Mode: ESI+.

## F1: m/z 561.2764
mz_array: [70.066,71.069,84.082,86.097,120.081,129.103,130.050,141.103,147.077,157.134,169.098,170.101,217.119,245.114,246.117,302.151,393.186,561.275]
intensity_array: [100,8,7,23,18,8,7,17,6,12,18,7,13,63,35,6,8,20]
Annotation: Low-mass fragments fit 169.098 C8H13N2O2+, 157.134 C8H17N2O+, 147.077 C5H11N2O3+, 141.103 C7H13N2O+, 130.050 C5H8NO3+, 129.103 C6H13N2O+, 120.081 C8H10N+, 86.097 C5H12N+, 84.082 C5H10N+. Formula: undetermined. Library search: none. Elutes at 6.8 min.

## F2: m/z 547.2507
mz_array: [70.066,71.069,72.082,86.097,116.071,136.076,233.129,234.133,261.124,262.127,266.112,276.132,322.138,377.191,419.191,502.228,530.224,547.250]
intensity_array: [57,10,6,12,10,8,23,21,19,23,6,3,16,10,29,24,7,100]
ann: ["C4H8N+",null,"C4H10N+","C5H12N+","C5H10NO2+","C8H10NO+","C13H17N2O2+","C9H17N5NaO+","C14H17N2O3+","C9H21NNaO6+","C10H17N3NaO4+",null,"C13H21N3NaO5+","C14H30N2NaO8+",null,"C22H33N5NaO7+","C23H33N5NaO8+","precursor"]
Annotation: Ion C23H36N6NaO8+, likely [M+Na]+ of C23H36N6O8; structure open. A better scan would help confirm this. Confidence 0.85. Elutes at 6.8 min.

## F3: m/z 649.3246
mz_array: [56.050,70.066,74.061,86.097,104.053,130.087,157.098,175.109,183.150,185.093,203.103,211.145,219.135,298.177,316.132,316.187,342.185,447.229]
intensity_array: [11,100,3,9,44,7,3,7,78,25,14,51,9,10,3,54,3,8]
ann: ["C3H6N+","C4H8N+",null,"C5H12N+","C4H10NS+","C6H12NO2+",null,"C7H15N2O3+","C10H19N2O+","C8H13N2O3+","C8H15N2O4+","C11H19N2O2+","C9H19N2O4+","C14H24N3O4+",null,"C14H26N3O5+",null,"C19H35N4O6S+"]
Annotation: Ion C27H49N6O10S+, likely [M+H]+ of C27H48N6O10S; structure open. Likely class: Carboxylic acids and derivatives. Confidence 0.86. Elutes at 6.8 min.

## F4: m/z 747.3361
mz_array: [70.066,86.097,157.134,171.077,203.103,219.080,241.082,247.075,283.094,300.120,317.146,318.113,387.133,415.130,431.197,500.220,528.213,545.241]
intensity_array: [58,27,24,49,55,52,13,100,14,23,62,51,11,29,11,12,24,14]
ann: ["C4H8N+","C5H12N+","C8H17N2O+","C7H11N2O3+","C8H15N2O4+",null,"C10H13N2O5+",null,null,"C12H18N3O6+",null,null,null,"C16H23N4O7S+",null,"C21H34N5O7S+",null,null]
Annotation: Ion C30H51N8O12S+, likely [M+H]+ of C30H50N8O12S; structure open. A better scan would help confirm this. Confidence 0.75. Elutes at 6.8 min.

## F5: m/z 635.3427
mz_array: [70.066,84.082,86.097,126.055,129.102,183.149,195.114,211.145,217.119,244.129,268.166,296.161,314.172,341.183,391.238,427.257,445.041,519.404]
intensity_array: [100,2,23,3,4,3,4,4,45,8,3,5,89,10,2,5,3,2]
ann: ["C4H8N+",null,"C5H12N+",null,"C6H13N2O+",null,null,"C11H19N2O2+","C9H17N2O4+","C10H18N3O4+",null,"C14H22N3O4+","C14H24N3O5+",null,null,"C20H35N4O6+",null,null]
Annotation: Ion C30H47N6O9+, likely [M+H]+ of C30H46N6O9; structure open. Confidence 0.77. Elutes at 6.8 min.
Possible structures for C30H46N6O9 [M+H]+ (probability): 12% CC(C)CC(NC(=O)C1CCCN1C(=O)C1CCC(=O)N1)C(=O)N1CCCC1C(=O)N1CCCC1C(=O)NC(C(=O)O)C(C)O (in silico); 88% not listed

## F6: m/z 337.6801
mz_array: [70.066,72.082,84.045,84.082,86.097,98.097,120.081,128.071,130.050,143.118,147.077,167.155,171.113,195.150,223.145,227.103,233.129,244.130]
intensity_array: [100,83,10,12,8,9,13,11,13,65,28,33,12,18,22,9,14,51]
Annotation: Low-mass fragments fit 130.050 C5H8NO3+, 128.071 C6H10NO2+, 120.081 C8H10N+, 98.097 C6H12N+, 86.097 C5H12N+, 84.082 C5H10N+, 84.045 C4H6NO+. Formula: undetermined. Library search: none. Elutes at 6.8 min.

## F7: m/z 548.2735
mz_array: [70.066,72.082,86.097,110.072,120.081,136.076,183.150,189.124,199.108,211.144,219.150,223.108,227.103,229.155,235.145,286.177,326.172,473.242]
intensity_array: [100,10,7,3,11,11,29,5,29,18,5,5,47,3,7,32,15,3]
ann: ["C4H8N+","C4H10N+","C5H12N+",null,"C8H10N+","C8H10NO+","C10H19N2O+","C8H17N2O3+","C9H15N2O3+","C11H19N2O2+","C13H19N2O+","C11H15N2O3+","C10H15N2O4+",null,"C13H19N2O2+","C13H24N3O4+","C15H24N3O5+",null]
Annotation: Ion C26H38N5O8+, likely [M+H]+ of C26H37N5O8; structure open. A better scan would help confirm this. Confidence 0.93. Elutes at 6.9 min.
Possible structures for C26H37N5O8 [M+H]+ (probability): 14% CC(C)C(NC(=O)C(CCC(=O)O)NC(=O)C1CCCN1)C(=O)NC(Cc1ccccc1)C(=O)NCC(=O)O (in silico); 86% not listed

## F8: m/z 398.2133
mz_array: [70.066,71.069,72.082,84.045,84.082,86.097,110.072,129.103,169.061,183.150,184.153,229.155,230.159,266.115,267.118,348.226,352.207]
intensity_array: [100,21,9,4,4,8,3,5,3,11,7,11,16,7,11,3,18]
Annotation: Ion C18H29N4O6+, likely [M+H]+ of C18H28N4O6; structure open. What was isolated is the M+1 isotope of that ion. Confidence 0.72. Elutes at 6.9 min.

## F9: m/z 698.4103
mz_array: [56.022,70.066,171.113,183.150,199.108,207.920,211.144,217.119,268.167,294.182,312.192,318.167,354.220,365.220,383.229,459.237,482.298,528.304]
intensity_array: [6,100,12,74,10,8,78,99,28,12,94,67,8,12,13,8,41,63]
ann: [null,"C4H8N+","C8H15N2O2+","C10H19N2O+","C9H15N2O3+",null,"C11H19N2O2+","C9H17N2O4+","C13H22N3O3+","C15H24N3O3+","C15H26N3O4+","C13H24N3O6+",null,"C18H29N4O4+",null,"C21H35N2O9+",null,"C24H42N5O8+"]
Annotation: Ion C32H56N7O10+, likely [M+H]+ of C32H55N7O10; structure open. Confidence 0.81. Elutes at 6.9 min.

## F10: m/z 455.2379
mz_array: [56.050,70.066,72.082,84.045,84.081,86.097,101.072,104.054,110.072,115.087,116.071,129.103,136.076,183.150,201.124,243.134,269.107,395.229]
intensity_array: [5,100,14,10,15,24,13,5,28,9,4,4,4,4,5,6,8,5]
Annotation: Low-mass fragments fit 115.087 C5H11N2O+, 110.072 C5H8N3+, 101.072 C4H9N2O+, 86.097 C5H12N+, 84.081 C5H10N+, 84.045 C4H6NO+. Formula: undetermined. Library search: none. Elutes at 6.9 min.

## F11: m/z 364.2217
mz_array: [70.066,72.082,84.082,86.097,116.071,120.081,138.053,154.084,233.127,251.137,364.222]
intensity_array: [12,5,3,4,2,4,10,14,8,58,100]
ann: ["C4H8N+","C4H10N+","C5H10N+","C5H12N+",null,"C8H10N+","C5H9NNaO2+","C6H13NNaO2+","C11H18N2NaO2+","C11H20N2NaO3+","precursor"]
Annotation: [M+Na]+ of C17H31N3O4; a weak lead is diprotin A, CCC(C)C(N)C(=O)N1CCCC1C(=O)NC(C(=O)O)C(C)CC or something close to it. Confidence 0.56. Elutes at 7.0 min.
Possible structures for C17H31N3O4 [M+Na]+ (probability): 20% diprotin A, CCC(C)C(N)C(=O)N1CCCC1C(=O)NC(C(=O)O)C(C)CC; 80% not listed

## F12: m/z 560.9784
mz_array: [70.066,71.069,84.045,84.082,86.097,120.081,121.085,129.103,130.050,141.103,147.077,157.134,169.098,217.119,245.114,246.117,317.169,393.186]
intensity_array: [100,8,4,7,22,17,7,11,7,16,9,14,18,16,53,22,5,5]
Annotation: Low-mass fragments fit 169.098 C8H13N2O2+, 157.134 C8H17N2O+, 147.077 C5H11N2O3+, 141.103 C7H13N2O+, 130.050 C5H8NO3+, 129.103 C6H13N2O+, 120.081 C8H10N+, 86.097 C5H12N+, 84.082 C5H10N+. Formula: undetermined. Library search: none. Elutes at 7.0 min.

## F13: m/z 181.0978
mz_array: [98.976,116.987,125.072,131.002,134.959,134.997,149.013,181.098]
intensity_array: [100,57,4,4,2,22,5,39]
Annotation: Best ion formula, uncertain: C9H13N2O2+. May be an in-source fragment. Much of the strong signal is not assigned to this ion. Elutes at 7.1 min.

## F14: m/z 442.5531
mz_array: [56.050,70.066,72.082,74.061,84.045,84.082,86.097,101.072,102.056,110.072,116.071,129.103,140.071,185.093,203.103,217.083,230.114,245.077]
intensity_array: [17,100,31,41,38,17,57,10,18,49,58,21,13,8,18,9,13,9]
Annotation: Low-mass fragments fit 140.071 C7H10NO2+, 129.103 C6H13N2O+, 116.071 C5H10NO2+, 110.072 C5H8N3+, 102.056 C4H8NO2+, 101.072 C4H9N2O+, 86.097 C5H12N+, 84.045 C4H6NO+. Formula: undetermined. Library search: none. Elutes at 7.1 min.

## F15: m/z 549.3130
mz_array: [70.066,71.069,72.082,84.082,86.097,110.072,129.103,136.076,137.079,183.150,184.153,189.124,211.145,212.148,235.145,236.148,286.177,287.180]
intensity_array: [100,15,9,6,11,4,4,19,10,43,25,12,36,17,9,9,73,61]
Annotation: Low-mass fragments fit 136.076 C8H10NO+, 86.097 C5H12N+, 84.082 C5H10N+. Formula: undetermined. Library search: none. Elutes at 7.1 min.

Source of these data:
Organism or sample type: Pseudomonas putida
MS platform: Q Exactive
Preparation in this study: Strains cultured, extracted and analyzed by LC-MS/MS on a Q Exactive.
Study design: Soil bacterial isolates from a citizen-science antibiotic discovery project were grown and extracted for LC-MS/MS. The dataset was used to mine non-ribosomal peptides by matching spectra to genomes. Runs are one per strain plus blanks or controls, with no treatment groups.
Strain: 16YSM-E48
Data set: Tiny Earth JGI strains Batch 1
MassIVE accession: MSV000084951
